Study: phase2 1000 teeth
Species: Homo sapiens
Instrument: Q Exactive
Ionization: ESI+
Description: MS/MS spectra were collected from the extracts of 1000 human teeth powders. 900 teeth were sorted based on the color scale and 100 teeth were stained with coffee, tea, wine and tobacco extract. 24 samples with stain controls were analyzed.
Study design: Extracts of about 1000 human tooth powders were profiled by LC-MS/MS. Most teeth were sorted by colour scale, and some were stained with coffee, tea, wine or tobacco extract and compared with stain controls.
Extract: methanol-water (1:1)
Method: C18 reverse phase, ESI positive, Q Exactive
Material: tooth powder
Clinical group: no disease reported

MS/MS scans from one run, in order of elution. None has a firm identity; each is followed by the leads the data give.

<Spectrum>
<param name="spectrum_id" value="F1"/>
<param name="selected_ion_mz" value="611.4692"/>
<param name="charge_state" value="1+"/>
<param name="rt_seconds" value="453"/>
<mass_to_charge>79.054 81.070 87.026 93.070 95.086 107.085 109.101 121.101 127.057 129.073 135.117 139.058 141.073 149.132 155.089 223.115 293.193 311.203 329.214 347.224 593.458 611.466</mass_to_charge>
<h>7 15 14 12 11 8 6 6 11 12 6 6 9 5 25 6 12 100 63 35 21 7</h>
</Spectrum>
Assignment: Formula candidates: C36H67O5S+ (100% of fragment height). Assuming C36H67O5S+: assigned ions: 593.458 C36H65O4S+, 347.224 C18H35O4S+, 329.214 C18H33O3S+, 311.203 C18H31O2S+, 293.193 C18H29OS+, 223.115 C13H19OS+, 155.089 C9H15S+, 149.132 C11H17+, 141.073 C8H13S+, 139.058 C8H11S+, 135.117 C10H15+, 129.073 C7H13S+, 127.057 C7H11S+, 121.101 C9H13+, 109.101 C8H13+, 107.085 C8H11+, 95.086 C7H11+, 93.070 C7H9+, 87.026 C4H7S+, 81.070 C6H9+, 79.054 C6H7+. Losses from the precursor: H2O to 593.458.

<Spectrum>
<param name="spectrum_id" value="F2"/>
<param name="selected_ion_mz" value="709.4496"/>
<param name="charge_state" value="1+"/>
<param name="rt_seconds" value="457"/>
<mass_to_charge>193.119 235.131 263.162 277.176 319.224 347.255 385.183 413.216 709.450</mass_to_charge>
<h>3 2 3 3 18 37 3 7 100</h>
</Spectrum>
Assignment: Formula candidates: C37H66NaO11+ (100% of fragment height).

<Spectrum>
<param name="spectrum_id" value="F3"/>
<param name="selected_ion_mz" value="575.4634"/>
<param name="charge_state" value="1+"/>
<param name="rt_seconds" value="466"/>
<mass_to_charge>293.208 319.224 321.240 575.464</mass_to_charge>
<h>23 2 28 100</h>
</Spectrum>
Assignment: Tentative composition C34H64NaO5+. (p = 0.77).
Annotated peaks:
- 293.208 C16H30NaO3+
- 319.224 C18H32NaO3+
- 321.240 C18H34NaO3+
- 575.464 C34H64NaO5+ (precursor)

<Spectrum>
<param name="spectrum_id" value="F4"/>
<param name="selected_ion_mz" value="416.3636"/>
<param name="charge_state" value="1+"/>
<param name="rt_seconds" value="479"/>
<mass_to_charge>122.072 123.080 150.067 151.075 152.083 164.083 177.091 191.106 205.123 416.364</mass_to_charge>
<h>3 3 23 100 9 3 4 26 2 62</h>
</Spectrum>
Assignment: Formula candidates: C24H51NO2P+ (100% of fragment height).
